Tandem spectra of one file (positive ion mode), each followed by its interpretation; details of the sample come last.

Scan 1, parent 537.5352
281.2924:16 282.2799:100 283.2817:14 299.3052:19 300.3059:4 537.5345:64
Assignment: Tentatively N-[2-(hexadecanoylamino)ethyl]hexadecanamide, CCCCCCCCCCCCCCCC(=O)NCCNC(=O)CCCCCCCCCCCCCCC or a related isomer (C34H68N2O2, [M+H]+). Likely class: Fatty Acyls. A better scan would help confirm this. It comes off at 625 s.
Peak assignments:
- 282.2799 C18H36NO+
- 299.3052 C18H39N2O+
- 537.5345 precursor
Ranked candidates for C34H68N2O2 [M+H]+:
- N-[2-(hexadecanoylamino)ethyl]hexadecanamide, CCCCCCCCCCCCCCCC(=O)NCCNC(=O)CCCCCCCCCCCCCCC (0.63)
- not listed (0.37)

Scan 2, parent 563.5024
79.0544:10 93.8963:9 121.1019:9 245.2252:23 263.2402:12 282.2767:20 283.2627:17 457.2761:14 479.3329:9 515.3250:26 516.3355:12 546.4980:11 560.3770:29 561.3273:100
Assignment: The ion is C36H67O4+. A better scan would help confirm this. Some main peaks are unassigned, so the spectrum may be mixed. It comes off at 618 s.

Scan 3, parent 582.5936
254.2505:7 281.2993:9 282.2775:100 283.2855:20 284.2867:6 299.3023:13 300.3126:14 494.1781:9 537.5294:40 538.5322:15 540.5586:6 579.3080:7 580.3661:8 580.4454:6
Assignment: Ion formula probably C36H76N3O2+. A better scan would help confirm this. It comes off at 628 s.

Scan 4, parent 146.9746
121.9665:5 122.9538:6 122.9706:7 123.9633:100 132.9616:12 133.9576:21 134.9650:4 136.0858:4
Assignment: Likely inorganic or metal-containing ion. It comes off at 621 s.

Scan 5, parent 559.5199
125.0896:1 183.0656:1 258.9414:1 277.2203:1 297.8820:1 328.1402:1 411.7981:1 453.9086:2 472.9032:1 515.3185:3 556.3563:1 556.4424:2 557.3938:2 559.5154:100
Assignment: Ion formula probably C34H68N2NaO2+. Another ion of the same compound would help confirm this. It comes off at 624 s.

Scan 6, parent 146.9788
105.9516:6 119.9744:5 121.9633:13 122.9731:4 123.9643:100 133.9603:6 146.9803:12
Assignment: Likely inorganic or metal-containing ion. It comes off at 607 s.

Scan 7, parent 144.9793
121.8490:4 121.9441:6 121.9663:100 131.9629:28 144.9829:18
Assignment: Likely inorganic or metal-containing ion. A better scan would help confirm this. It comes off at 600 s.

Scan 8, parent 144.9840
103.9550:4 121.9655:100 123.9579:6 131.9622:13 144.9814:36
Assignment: Likely inorganic or metal-containing ion. A better scan would help confirm this. It comes off at 605 s.

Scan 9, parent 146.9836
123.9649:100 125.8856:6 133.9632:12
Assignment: Likely inorganic or metal-containing ion. A better scan would help confirm this. It comes off at 630 s.

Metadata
Sample origin: Homo sapiens
Acquired on: maXis impact HD
Material: stool (fecal swab)
Extract: 90% ethanol-water
Method: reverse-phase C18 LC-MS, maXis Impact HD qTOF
Dataset: American Gut Phase 1 - Metabolomics
Accession: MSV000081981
